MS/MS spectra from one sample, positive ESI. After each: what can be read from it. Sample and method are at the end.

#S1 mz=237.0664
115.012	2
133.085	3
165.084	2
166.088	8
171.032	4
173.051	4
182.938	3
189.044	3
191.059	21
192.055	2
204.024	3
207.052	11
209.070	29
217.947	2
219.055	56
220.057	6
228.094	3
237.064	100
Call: Ion formula probably C14H9N2O2+. A better scan would help confirm this. Estimated probability 0.82. Retention time: 1.4 min.
Peak assignments: 191.059: C13H7N2+ (CH2O2 lost); 209.070: C13H9N2O+ (CO lost); 237.064: C14H9N2O2+ (precursor)

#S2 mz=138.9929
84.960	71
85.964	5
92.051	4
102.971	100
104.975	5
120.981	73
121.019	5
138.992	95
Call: Likely calcium adduct ion: CaCH7O5+. Estimated probability 0.79. Retention time: 1.3 min.

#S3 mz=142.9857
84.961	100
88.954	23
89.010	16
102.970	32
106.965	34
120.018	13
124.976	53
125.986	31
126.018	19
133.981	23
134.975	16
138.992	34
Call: Likely inorganic or metal-containing ion. Estimated probability 0.80. Retention time: 1.3 min.

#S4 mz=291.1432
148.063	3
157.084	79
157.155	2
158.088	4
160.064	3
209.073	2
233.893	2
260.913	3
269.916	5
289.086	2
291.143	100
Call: Likely formula C11H24O7 ([M+Na]+, ion C11H24NaO7+). Likely class: Glycerolipids. This ion alone may not settle the call. Estimated probability 0.89. Retention time: 1.4 min.

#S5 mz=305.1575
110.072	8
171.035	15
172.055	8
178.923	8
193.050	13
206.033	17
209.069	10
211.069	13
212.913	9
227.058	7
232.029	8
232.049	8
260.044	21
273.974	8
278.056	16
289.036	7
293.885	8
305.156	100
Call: Ion formula probably C12H26NaO7+. This ion alone may not settle the call. Retention time: 1.2 min.

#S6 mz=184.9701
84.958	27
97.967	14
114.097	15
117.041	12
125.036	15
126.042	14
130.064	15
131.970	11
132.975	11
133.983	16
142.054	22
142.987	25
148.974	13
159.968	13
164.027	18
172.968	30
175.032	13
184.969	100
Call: Likely inorganic or metal-containing ion. A better scan would help confirm this. Estimated probability 0.72. Retention time: 1.3 min.

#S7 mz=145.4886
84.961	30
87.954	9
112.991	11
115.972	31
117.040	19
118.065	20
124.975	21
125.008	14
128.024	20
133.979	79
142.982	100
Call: Likely inorganic or metal-containing ion. Estimated probability 0.80. Retention time: 1.2 min.

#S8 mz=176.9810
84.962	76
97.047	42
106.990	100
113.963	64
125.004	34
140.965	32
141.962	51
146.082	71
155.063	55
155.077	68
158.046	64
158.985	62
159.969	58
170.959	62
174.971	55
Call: Likely inorganic or metal-containing ion. A better scan would help confirm this. Estimated probability 0.74. Retention time: 1.3 min.

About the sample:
Sample origin: Homo sapiens
Instrument: maXis
Preparation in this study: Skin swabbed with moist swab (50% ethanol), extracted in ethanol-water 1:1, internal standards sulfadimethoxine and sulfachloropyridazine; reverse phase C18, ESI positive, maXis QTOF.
Sample: extract: ethanol-water 1:1; material: facial skin swab; method: C18 reverse phase, ESI positive, maXis; clinical group: healthy
Project: Shiseido skin samples
